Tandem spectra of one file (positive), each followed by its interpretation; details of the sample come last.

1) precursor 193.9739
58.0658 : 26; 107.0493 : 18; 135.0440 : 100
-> No confident formula. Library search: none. tR 5.0 min.

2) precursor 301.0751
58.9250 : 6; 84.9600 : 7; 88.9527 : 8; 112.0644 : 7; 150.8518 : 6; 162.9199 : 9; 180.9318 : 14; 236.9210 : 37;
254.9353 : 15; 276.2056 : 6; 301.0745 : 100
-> Tentative composition C14H13N4O2S+. tR 5.0 min.

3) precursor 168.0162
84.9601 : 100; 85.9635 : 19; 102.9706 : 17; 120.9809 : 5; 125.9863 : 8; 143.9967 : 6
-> Likely inorganic or metal-containing ion. tR 5.0 min.

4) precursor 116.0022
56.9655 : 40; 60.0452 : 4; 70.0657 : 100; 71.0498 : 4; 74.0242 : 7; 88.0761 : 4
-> No confident formula. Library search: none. tR 5.0 min.

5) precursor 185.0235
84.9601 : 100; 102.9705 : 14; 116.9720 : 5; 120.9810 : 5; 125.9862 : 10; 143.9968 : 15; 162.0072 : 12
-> Probably not a sample metabolite as such: calcium adduct ion, CaC5H9N2O3+. tR 5.0 min.

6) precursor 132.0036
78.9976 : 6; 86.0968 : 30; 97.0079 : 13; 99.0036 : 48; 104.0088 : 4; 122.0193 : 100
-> Probably not a sample metabolite as such: magnesium adduct ion, MgC4H5O2Na+. tR 5.1 min.

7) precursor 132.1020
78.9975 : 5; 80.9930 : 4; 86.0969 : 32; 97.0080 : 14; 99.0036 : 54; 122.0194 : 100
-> Ion formula C6H14NO2+; adduct and structure open. Much of the strong signal is not assigned to this ion. tR 5.1 min.

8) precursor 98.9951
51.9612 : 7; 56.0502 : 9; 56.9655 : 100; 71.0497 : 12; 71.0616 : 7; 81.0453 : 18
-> Likely inorganic or metal-containing ion. A better scan would help confirm this. tR 5.1 min.

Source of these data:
MS platform: Q Exactive Plus
Material: backyard soil
Setting: city: Blue Springs
Extract: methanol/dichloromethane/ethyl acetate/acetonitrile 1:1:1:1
State: MO
Method: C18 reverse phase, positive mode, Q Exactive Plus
Title: Universtiy of Oklahoma USA soils 2019
Keywords: soil, citizen science
